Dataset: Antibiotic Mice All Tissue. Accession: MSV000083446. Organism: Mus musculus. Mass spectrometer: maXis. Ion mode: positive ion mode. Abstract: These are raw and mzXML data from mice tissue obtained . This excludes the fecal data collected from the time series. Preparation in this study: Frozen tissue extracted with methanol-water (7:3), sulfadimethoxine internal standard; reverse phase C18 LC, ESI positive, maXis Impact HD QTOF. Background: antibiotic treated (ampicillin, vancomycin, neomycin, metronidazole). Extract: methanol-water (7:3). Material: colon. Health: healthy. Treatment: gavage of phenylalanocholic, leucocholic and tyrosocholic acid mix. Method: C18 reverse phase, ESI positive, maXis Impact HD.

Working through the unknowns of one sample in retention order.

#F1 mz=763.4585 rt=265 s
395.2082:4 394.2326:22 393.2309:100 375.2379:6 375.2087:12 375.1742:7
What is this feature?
Ion formula probably C40H68NaO12+.

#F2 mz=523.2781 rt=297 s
518.9562:6 504.2542:14 488.2680:13 488.2246:8 487.2786:7 487.2421:16 487.1622:5 486.2566:50 486.1408:10 485.3512:5 361.2592:14 339.2799:7 262.1467:6[C12H24NO3S+] 258.0254:6 254.2123:6[C15H28NO2+] 252.0957:7 234.0732:5[C10H13NNaO4+] 184.0633:7 170.1220:7 160.0955:6[C7H14NO3+] 150.0256:7 149.9931:7 149.0014:6[C3H5N2O3S+] 148.0045:100[C2H7NNaO3S+] 130.0665:6
Annotation?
Ion formula probably C25H44N2NaO6S+. Estimated probability 0.54.

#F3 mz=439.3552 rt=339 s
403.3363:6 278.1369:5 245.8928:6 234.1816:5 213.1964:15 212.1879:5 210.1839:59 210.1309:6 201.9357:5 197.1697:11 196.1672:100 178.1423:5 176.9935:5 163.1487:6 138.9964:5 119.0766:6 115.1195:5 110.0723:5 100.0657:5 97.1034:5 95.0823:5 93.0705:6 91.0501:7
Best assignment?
Fragments with one fitting formula: 163.1487 C12H19+, 93.0705 C7H9+. Formula: undetermined. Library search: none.

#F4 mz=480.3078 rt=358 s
480.3104:13[precursor] 464.4185:5 292.8858:5 258.1305:6 251.1832:9 250.1803:24[C15H24NO2+] 250.1330:5 250.1016:15 237.1152:5 185.1008:5 184.0760:100 184.0492:26 184.0169:10 167.0697:5[C9H11O3+] 146.9728:6 146.9562:5 104.1297:11 104.1068:65[C5H14NO+]
Identity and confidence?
Tentatively the lipid LPC 15:1 (C23H46NO7P, [M+H]+). Estimated probability 0.52.

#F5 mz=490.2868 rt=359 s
474.3057:4 432.2188:7 431.2162:6[C19H37NaO7P+ loss of C3H9N] 309.2396:5 286.2574:7 286.2250:4 285.2459:34[C20H31N+•] 285.1685:5 285.1465:5[C11H26O6P+] 229.2195:13 191.1780:6 184.1077:18 184.0750:100 146.9830:19[C4H4O4P+] 146.9491:10 135.0418:4 125.0033:14 104.1092:30 104.0805:5 101.0536:4 95.0829:12 86.0882:15
Annotation?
Ion formula probably C22H46NNaO7P+. Estimated probability 0.61.

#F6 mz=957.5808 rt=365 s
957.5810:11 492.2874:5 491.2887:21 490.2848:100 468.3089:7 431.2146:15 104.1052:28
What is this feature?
Ion formula C44H92N2NaO14P2+; adduct and structure open.

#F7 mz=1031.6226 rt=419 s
548.3397:5 548.2847:14 522.3547:6 511.3530:11 510.3546:47 509.3724:9 508.3665:11 508.3266:13 507.3231:20 507.2486:4 506.3218:100 489.3085:7 488.3114:18 366.3035:9 365.3033:30 341.3032:11 334.3145:4 104.1064:17[C5H14NO+]
Best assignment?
Ion formula probably C47H98N2NaO16P2+. Another ion of the same compound would help confirm this. Estimated probability 0.80.

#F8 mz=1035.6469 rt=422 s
512.3676:6 511.3539:25 510.3494:100 509.3701:5 508.3671:19 507.3580:6 506.3505:13 492.3459:5 184.0706:8 104.1062:7[C5H14NO+]
Best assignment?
Tentatively the lipid LPC 18:3 (C26H48NO7P, [2M+H]+). Another ion of the same compound would help confirm this. Estimated probability 0.63.

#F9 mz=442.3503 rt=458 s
442.3524:27[precursor] 245.2146:5 221.2225:9 204.1165:6 161.1262:6 147.1110:7 146.0483:5 145.0498:21[C6H9O4+] 144.0996:35 142.9811:6 136.0573:6 135.1196:5 129.0816:5 111.1174:6[C8H15+] 109.0998:11[C8H13+] 99.0780:5 95.0840:10 92.0576:5 91.0541:6[C7H7+] 86.0318:12 85.0285:100[C4H5O2+]
Identity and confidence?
Ion formula probably C25H48NO5+. Another ion of the same compound would help confirm this. Estimated probability 0.74.

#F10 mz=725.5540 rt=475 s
667.4315:10 667.3562:4 666.4697:16 544.4783:5 543.4872:10 542.4915:29[C36H64NO2+] 521.4438:6 519.2582:6 359.2590:5 331.1324:4 267.1590:6 267.1118:4 239.0858:4[C19H11+] 186.0755:8 185.0763:12 184.0718:100 146.9814:19 121.0961:5[C4H13N2O2+] 105.1125:4 86.0914:6
What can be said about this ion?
Ion C41H78N2O6P+, likely [M+H]+ of C41H77N2O6P; structure open. Estimated probability 0.73.

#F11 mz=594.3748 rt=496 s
576.6833:5 489.3633:6 422.3639:13[C26H48NO3+] 410.3686:16 409.3613:100 335.3359:11 260.0340:5 225.0929:5 184.0742:32 174.0281:6 173.0200:16[C3H10O6P+] 159.1289:6 157.0127:5[C6H5O5+] 156.0209:6 155.1392:6 155.0122:21 151.1487:6[C11H19+] 140.0144:7 135.1125:7 123.1161:5[C9H15+] 109.1035:6 98.9824:7 97.1017:11[C7H13+] 95.0810:9
Which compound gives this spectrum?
Ion C29H57NO9P+, likely [M+H]+ of C29H56NO9P; structure open. Estimated probability 0.93.

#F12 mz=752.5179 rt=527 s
752.5169:11[precursor] 694.4456:6 693.4418:14 570.4531:8 569.4481:20 547.4681:9[C35H63O4+] 185.0755:4 184.0721:100 146.9812:42
What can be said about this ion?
Tentatively the lipid PC 34:5 (C42H74NO8P, [M+H]+). Estimated probability 0.50.

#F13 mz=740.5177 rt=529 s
683.4717:5 681.4500:7[C38H66O8P+ loss of C3H9N] 599.5076:4 382.2964:4[C22H40NO4+] 381.2971:14[C23H41O4+] 379.2758:4 184.0725:100 146.9795:13
Annotation?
Ion C41H75NO8P+, likely [M+H]+ of C41H74NO8P; structure open. Estimated probability 0.80.

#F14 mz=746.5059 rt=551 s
704.4514:6 703.4828:7 655.9882:5 605.5249:8 601.5041:7 463.2275:12 361.2693:22[C21H38NaO3+] 359.2498:9 359.2109:6 293.2981:6 266.2923:5 251.2312:6 245.1859:5[C15H26NaO+] 185.0630:6 184.0738:100 169.0943:7 164.0079:7[C2H8NNaO4P+] 159.1126:6 145.0959:9 135.1183:6 120.9629:8 109.1008:6[C8H13+]
What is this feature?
Ion formula probably C41H74NNaO7P+. Another ion of the same compound would help confirm this. Estimated probability 0.73.

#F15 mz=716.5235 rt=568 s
575.5128:16[C34H72O4P+] 574.4749:5 573.4777:5 540.4960:5[C33H66NO4+] 341.2552:6 310.3114:5[C20H40NO+] 300.2530:5[C17H34NO3+] 282.2747:10 268.2608:5[C17H34NO+] 245.2220:8 243.2142:5 190.9975:5 185.0745:13 184.0715:100 169.1724:5 147.9812:5 133.1080:5 123.0772:5
What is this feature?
Ion formula probably C39H75NO8P+. Estimated probability 0.80.

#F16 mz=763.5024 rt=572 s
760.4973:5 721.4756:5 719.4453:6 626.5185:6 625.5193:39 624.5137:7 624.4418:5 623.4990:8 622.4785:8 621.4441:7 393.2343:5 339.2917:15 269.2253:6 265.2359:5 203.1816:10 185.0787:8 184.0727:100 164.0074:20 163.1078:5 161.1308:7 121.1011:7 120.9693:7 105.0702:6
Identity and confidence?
Fragments with one fitting formula: 121.1011 C9H13+, 105.0702 C8H9+. Formula: undetermined. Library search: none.

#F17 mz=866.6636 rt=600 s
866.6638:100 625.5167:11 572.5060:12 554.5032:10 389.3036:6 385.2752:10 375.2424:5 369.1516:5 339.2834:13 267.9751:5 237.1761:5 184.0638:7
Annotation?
Ion formula probably C48H93NNaO10+. Another ion of the same compound would help confirm this.
